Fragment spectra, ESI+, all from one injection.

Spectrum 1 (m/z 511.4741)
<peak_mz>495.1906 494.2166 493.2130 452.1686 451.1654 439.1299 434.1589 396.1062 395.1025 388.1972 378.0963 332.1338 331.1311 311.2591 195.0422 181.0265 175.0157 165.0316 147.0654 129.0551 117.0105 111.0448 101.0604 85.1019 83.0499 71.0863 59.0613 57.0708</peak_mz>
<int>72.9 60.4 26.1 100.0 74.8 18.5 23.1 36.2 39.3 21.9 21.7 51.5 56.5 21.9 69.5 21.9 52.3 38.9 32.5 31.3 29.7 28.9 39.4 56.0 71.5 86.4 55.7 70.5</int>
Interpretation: Best ion formula, uncertain: C32H63O4+. Some main peaks are unassigned, so the spectrum may be mixed. It comes off at 143 s.

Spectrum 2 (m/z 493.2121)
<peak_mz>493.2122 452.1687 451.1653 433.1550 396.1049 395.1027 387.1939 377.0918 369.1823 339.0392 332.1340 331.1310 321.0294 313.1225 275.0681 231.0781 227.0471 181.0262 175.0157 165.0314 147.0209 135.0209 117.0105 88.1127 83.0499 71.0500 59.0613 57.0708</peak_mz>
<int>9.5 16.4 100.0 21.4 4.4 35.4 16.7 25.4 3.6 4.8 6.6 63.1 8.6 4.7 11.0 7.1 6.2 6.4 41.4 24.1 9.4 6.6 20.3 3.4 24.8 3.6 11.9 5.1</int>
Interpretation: Best ion formula, uncertain: C22H39O8P2+. This ion alone may not settle the call. (p = 0.84). It comes off at 143 s.
Peaks: 493.2122 C22H39O8P2+ (precursor); 451.1653 C19H33O8P2+ (loss of C3H6); 433.1550 C19H31O7P2+ (loss of C3H8O); 395.1027 C15H25O8P2+ (loss of C7H14); 377.0918 C15H23O7P2+; 339.0392 C11H17O8P2+; 321.0294 C11H15O7P2+; 313.1225 C15H22O5P+; 231.0781 C10H16O4P+; 227.0471 C10H12O4P+; 181.0262 C5H10O5P+; 175.0157 C6H8O4P+; 165.0314 C5H10O4P+; 147.0209 C5H8O3P+; 135.0209 C4H8O3P+; 83.0499 C5H7O+; 57.0708 C4H9+

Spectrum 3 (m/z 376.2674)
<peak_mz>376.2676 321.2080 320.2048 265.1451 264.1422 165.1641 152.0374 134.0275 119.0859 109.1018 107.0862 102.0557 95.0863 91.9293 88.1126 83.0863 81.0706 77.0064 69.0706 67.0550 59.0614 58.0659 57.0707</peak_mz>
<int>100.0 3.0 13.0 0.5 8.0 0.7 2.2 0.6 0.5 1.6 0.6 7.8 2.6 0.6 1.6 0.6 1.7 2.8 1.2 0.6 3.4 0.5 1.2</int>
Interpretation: The ion is C17H39NNaO6+. This ion alone may not settle the call. It comes off at 146 s.

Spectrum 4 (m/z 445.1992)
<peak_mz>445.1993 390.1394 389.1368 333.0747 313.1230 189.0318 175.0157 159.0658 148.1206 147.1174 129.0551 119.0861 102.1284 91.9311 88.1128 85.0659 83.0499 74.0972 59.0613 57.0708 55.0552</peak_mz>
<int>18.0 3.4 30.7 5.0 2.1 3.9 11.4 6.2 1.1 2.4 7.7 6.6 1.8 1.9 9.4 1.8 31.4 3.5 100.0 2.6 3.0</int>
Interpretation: Neutral losses: C4H8 to 389.1368. Low-mass fragments fit 119.0861 C9H11+, 88.1128 C5H14N+, 59.0613 C2H7N2+. No formula scored well. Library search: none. It comes off at 145 s.

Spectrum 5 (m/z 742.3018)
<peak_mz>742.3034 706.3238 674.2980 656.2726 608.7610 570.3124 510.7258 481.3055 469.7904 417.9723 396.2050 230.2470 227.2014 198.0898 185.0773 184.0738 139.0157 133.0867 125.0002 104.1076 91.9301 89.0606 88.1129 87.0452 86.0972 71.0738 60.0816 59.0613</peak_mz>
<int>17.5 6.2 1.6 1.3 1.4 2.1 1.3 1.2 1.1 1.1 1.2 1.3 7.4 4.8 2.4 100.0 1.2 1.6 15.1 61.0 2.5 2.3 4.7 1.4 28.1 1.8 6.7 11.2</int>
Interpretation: Low-mass fragments fit 104.1076 C5H14NO+, 86.0972 C5H12N+, 60.0816 C3H10N+, 59.0613 C2H7N2+. Possible markers: 104.1076 (choline). No formula scored well. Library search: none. It comes off at 145 s.

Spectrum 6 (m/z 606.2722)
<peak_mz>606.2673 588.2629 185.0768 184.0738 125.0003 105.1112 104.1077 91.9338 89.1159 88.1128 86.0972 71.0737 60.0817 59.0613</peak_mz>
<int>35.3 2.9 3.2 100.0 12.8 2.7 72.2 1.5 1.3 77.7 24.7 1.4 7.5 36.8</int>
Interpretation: Low-mass fragments fit 104.1077 C5H14NO+, 88.1128 C5H14N+, 86.0972 C5H12N+, 60.0817 C3H10N+, 59.0613 C2H7N2+. Possible markers: 104.1077 (choline). No formula scored well. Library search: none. It comes off at 141 s.

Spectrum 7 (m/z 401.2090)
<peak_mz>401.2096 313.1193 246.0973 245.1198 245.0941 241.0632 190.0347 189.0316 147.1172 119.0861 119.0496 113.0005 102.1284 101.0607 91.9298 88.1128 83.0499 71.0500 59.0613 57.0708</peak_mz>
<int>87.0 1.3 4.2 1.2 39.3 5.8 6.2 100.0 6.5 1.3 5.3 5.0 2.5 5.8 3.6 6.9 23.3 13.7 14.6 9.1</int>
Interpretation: Best ion formula, uncertain: C20H34O6P+. (p = 0.61). It comes off at 145 s.
Peaks: 401.2096 C20H34O6P+ (precursor); 245.0941 C11H18O4P+; 241.0632 C11H14O4P+; 189.0316 C7H10O4P+; 147.1172 C11H15+; 119.0496 C8H7O+; 113.0005 CH6O4P+; 101.0607 C5H9O2+; 83.0499 C5H7O+; 71.0500 C4H7O+; 57.0708 C4H9+

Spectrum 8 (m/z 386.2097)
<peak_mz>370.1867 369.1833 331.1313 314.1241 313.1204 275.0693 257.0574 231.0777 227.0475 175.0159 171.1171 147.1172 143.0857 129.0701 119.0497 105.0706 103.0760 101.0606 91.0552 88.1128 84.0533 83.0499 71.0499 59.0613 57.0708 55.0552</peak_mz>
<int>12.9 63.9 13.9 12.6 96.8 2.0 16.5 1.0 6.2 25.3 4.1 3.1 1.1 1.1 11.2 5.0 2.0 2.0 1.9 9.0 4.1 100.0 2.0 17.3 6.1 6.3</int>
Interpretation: Best ion formula, uncertain: C19H33NO5P+. (p = 0.64). It comes off at 145 s.
Peaks: 369.1833 C19H30O5P+ (loss of NH3); 313.1204 C15H22O5P+ (loss of C4H11N); 257.0574 C11H14O5P+; 227.0475 C10H12O4P+; 175.0159 C6H8O4P+; 171.1171 C13H15+; 119.0497 C8H7O+; 105.0706 C8H9+; 83.0499 C5H7O+; 57.0708 C4H9+; 55.0552 C4H7+

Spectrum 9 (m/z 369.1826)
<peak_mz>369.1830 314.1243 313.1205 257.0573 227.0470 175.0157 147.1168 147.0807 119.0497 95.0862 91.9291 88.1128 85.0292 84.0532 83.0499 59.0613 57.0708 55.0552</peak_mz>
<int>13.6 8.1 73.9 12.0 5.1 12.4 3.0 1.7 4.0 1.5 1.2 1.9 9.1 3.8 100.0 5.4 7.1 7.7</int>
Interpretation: Best ion formula, uncertain: C21H25N2O4+. A better scan would help confirm this. (p = 0.71). It comes off at 142 s.
Peaks: 369.1830 C21H25N2O4+ (precursor); 313.1205 C17H17N2O4+ (loss of C4H8); 257.0573 C13H9N2O4+; 227.0470 C12H7N2O3+; 85.0292 C4H5O2+; 83.0499 C5H7O+; 59.0613 C2H7N2+; 57.0708 C4H9+; 55.0552 C4H7+

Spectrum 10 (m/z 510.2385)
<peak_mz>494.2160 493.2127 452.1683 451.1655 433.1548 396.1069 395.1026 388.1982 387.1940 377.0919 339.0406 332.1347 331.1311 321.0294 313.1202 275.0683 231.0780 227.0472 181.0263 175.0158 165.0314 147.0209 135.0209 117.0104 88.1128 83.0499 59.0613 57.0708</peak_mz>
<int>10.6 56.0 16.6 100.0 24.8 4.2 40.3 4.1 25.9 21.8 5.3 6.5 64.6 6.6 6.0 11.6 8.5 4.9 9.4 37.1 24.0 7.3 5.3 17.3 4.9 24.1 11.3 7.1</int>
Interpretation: C22H42NO8P2+; most likely C22H38O8P2 as [M+NH4]+. No structure assigned. (p = 0.86). It comes off at 142 s.
Peaks: 493.2127 C22H39O8P2+ (loss of NH3); 451.1655 C19H33O8P2+ (loss of C3H9N); 433.1548 C19H31O7P2+ (loss of C3H11NO); 395.1026 C15H25O8P2+; 339.0406 C11H17O8P2+; 313.1202 C15H22O5P+; 231.0780 C10H16O4P+; 227.0472 C10H12O4P+; 181.0263 C5H10O5P+; 175.0158 C6H8O4P+; 165.0314 C5H10O4P+; 147.0209 C5H8O3P+; 135.0209 C4H8O3P+; 83.0499 C5H7O+; 57.0708 C4H9+

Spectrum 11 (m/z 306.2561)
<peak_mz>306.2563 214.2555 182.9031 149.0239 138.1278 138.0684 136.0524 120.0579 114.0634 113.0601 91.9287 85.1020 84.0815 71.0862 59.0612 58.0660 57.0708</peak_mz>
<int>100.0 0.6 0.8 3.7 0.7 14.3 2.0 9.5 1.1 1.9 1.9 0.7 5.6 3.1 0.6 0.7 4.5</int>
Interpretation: [M]+ of C17H37ClNO; probably (3-chloro-2-hydroxypropyl)-dodecyl-dimethylazanium, CCCCCCCCCCCC[N+](C)(C)CC(O)CCl or a near isomer. (p = 0.74). It comes off at 145 s.
Candidates for C17H37ClNO [M]+, with the chance of each: (3-chloro-2-hydroxypropyl)-dodecyl-dimethylazanium, CCCCCCCCCCCC[N+](C)(C)CC(O)CCl (0.74); other (0.26)
Peaks: 306.2563 C17H37ClNO+ (precursor); 214.2555 C14H32N+ (loss of C3H5ClO); 138.0684 C5H13ClNO+; 136.0524 C5H11ClNO+; 120.0579 C5H11ClN+; 85.1020 C6H13+; 84.0815 C5H10N+; 71.0862 C5H11+; 58.0660 C3H8N+; 57.0708 C4H9+

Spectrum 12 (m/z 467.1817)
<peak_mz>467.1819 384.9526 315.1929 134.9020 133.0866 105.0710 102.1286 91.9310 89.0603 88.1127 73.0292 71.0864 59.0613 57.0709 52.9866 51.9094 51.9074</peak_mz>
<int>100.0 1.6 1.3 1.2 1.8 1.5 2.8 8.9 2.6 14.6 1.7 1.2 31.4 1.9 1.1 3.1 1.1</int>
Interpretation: Low-mass fragments fit 102.1286 C6H16N+, 89.0603 C4H9O2+, 88.1127 C5H14N+, 73.0292 C3H5O2+, 59.0613 C2H7N2+, 57.0709 C4H9+. Candidate ion formulas, none certain: C25H27N2O7+ 0.15. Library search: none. It comes off at 141 s.

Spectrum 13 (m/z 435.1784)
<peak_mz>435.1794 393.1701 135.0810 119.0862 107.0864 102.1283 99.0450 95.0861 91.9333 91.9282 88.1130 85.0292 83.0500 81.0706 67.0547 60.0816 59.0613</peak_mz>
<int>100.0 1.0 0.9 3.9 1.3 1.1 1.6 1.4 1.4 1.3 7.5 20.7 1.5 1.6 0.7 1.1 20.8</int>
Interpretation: Best ion formula, uncertain: C24H28NaO6+. This ion alone may not settle the call. It comes off at 145 s.

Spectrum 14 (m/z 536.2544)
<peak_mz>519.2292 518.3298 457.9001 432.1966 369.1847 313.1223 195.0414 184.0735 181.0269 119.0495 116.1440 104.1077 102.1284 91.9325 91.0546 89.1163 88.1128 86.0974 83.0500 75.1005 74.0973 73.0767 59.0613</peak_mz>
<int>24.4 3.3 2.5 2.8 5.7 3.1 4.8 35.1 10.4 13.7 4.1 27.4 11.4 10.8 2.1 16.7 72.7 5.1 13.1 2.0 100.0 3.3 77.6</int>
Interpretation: Neutral losses: NH3 to 519.2292. Low-mass fragments fit 104.1077 C5H14NO+, 102.1284 C6H16N+, 88.1128 C5H14N+, 86.0974 C5H12N+, 74.0973 C4H12N+, 59.0613 C2H7N2+. Possible markers: 104.1077 (choline). Candidate ion formulas, none certain: C33H34N3O4+ 0.40. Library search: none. It comes off at 142 s.

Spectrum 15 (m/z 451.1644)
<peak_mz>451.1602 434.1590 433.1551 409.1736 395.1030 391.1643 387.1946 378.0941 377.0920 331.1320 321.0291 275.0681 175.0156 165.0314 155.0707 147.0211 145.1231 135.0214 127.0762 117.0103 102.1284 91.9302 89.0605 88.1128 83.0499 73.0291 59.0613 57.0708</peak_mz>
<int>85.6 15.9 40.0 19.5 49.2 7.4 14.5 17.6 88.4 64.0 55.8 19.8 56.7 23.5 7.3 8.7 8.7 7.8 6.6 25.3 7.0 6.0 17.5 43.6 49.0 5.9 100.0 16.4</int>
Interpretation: Neutral losses: H2O to 433.1551, C4H8 to 395.1030. Low-mass fragments fit 102.1284 C6H16N+, 89.0605 C4H9O2+, 88.1128 C5H14N+, 73.0291 C3H5O2+, 59.0613 C2H7N2+, 57.0708 C4H9+. Possible markers: 89.0605 (polyethylene glycol unit). Candidate ion formulas, none certain: C21H28N2O7P+ 0.49; C23H24ClN6O2+ 0.17. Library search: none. It comes off at 144 s.

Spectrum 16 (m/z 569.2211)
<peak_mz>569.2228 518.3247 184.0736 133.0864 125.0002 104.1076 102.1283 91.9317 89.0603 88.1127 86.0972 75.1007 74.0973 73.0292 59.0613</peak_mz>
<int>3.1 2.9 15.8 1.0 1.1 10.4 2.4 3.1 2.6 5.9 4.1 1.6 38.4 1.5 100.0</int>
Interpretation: Low-mass fragments fit 104.1076 C5H14NO+, 88.1127 C5H14N+, 74.0973 C4H12N+, 59.0613 C2H7N2+. No formula scored well. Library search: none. It comes off at 141 s.

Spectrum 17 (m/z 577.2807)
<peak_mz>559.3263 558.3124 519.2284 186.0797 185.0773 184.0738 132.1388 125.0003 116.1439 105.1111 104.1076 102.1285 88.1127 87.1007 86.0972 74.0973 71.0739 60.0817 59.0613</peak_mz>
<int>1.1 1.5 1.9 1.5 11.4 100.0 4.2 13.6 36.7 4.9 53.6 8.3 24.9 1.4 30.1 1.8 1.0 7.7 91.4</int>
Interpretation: Low-mass fragments fit 116.1439 C7H18N+, 104.1076 C5H14NO+, 102.1285 C6H16N+, 88.1127 C5H14N+, 86.0972 C5H12N+, 60.0817 C3H10N+, 59.0613 C2H7N2+. Possible markers: 104.1076 (choline). No formula scored well. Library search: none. It comes off at 143 s.

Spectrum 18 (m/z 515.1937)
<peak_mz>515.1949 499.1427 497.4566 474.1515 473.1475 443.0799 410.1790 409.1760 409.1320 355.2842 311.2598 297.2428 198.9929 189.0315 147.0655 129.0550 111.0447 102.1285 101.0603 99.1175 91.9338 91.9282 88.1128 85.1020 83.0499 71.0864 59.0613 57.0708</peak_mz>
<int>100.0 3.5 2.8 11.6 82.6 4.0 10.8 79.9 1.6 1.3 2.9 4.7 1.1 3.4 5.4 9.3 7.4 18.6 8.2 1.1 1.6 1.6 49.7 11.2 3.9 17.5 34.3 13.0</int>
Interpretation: Best ion formula, uncertain: C22H38NaO8P2+. This ion alone may not settle the call. It comes off at 142 s.

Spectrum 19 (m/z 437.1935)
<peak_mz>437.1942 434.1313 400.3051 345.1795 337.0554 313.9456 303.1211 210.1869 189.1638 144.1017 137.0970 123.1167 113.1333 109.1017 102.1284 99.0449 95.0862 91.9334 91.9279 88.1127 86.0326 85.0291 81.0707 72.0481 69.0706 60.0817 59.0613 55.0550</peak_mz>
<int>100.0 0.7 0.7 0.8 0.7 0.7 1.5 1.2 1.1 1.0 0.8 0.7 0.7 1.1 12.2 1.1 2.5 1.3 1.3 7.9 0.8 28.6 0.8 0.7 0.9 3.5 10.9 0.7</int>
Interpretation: Best ion formula, uncertain: C24H30NaO6+. The call may need more than this one scan. It comes off at 143 s.

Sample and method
Organism: Homo sapiens
Acquired on: Q-Exactive
Preparation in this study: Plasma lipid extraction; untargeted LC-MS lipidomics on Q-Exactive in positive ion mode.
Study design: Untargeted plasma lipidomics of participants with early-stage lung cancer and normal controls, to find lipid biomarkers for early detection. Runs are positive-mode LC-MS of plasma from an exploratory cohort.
Clinical group: normal control
Material: plasma
Method: positive mode LC-MS, Q-Exactive
Data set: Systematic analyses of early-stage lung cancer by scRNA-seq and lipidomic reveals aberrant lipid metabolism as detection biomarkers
